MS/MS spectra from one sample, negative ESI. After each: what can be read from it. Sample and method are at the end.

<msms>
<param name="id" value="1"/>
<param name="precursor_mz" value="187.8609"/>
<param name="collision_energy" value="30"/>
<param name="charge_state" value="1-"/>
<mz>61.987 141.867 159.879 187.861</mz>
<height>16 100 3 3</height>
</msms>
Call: Reads as inorganic or metal-containing ion. Retention 433 s.

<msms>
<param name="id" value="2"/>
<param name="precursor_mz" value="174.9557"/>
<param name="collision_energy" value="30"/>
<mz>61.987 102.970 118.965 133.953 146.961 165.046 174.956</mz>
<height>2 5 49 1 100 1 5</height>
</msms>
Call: Reads as inorganic or metal-containing ion. Retention 435 s.

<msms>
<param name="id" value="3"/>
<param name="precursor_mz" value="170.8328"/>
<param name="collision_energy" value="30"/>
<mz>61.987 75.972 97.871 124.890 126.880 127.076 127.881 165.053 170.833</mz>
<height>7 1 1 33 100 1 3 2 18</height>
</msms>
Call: Reads as inorganic or metal-containing ion. The spectrum may be mixed. Retention 436 s.

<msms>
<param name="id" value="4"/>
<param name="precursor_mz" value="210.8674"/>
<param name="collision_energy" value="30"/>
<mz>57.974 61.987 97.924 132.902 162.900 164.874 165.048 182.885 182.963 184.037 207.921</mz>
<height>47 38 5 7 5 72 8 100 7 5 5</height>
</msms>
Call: Reads as inorganic or metal-containing ion. Retention 436 s.

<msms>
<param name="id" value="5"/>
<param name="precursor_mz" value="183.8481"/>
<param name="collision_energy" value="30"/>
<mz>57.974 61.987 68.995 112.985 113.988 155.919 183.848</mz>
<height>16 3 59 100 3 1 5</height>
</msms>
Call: Reads as inorganic or metal-containing ion. Retention 432 s.

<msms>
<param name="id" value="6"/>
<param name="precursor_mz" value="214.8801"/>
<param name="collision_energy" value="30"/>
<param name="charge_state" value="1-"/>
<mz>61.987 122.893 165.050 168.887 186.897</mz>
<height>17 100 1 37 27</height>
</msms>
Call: Reads as inorganic or metal-containing ion. Retention 435 s.

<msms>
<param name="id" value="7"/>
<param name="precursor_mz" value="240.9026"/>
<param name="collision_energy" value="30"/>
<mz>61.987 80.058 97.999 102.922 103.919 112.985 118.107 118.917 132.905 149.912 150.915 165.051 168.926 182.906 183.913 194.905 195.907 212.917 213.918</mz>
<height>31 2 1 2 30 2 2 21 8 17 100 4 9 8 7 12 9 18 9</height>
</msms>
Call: Reads as inorganic or metal-containing ion. The spectrum may be mixed. Retention 436 s.

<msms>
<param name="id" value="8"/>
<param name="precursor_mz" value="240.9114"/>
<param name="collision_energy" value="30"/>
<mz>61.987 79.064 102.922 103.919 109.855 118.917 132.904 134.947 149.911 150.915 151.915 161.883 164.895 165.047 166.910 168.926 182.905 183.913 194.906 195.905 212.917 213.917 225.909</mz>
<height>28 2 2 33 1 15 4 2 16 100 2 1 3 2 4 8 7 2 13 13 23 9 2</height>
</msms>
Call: Reads as inorganic or metal-containing ion. Retention 434 s.

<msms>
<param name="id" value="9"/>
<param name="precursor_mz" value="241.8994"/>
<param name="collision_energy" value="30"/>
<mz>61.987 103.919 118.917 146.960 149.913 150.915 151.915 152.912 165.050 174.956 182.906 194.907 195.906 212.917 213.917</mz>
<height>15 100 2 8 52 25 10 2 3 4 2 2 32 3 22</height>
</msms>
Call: Reads as inorganic or metal-containing ion. Retention 434 s.

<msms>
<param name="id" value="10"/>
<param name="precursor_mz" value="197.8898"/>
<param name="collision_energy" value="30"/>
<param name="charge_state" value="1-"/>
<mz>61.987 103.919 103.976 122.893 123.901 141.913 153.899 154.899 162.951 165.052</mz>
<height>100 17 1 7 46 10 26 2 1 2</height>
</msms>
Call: Reads as inorganic or metal-containing ion. Retention 434 s.

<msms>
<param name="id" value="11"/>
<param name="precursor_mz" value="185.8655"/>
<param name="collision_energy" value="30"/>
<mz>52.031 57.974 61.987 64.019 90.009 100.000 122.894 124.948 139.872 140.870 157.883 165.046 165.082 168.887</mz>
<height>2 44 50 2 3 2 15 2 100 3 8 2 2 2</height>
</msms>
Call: Reads as inorganic or metal-containing ion. Retention 435 s.

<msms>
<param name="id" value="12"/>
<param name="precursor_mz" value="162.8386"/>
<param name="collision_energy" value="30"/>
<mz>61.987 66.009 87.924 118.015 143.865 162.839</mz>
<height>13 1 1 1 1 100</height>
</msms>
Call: Reads as inorganic or metal-containing ion. Retention 437 s.

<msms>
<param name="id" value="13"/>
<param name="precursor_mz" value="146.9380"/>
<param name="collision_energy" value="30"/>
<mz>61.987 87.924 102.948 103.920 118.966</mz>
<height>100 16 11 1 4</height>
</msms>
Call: Reads as inorganic or metal-containing ion. This scan alone may not settle the call. The spectrum may be mixed. Retention 434 s.

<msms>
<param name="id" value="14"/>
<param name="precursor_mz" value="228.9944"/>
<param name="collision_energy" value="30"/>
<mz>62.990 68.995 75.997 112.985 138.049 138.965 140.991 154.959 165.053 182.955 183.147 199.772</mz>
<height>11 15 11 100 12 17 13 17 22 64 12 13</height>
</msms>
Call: Ion formula probably C4H3F6O4-. Much of the strong signal is not assigned to this ion. Retention 433 s.

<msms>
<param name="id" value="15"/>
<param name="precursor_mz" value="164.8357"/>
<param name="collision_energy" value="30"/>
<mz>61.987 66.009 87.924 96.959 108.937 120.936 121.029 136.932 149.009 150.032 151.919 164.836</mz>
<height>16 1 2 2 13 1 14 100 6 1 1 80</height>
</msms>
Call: Reads as inorganic or metal-containing ion. The spectrum may be mixed. Retention 435 s.

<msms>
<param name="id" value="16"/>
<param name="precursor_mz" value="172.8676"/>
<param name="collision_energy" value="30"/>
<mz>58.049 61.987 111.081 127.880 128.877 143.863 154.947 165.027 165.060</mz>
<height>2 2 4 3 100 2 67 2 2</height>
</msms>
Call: Reads as inorganic or metal-containing ion. The spectrum may be mixed. Retention 433 s.

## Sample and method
Species: Homo sapiens
Mass spectrometer: Thermo Q Exactive Orbitrap
Sample metadata: method: negative mode, reversed phase; treatment: normoxia (control); strain: 5637 bladder cancer cell line; material: cultured cells; time: 24 h; sample source: 5637 cells
Study: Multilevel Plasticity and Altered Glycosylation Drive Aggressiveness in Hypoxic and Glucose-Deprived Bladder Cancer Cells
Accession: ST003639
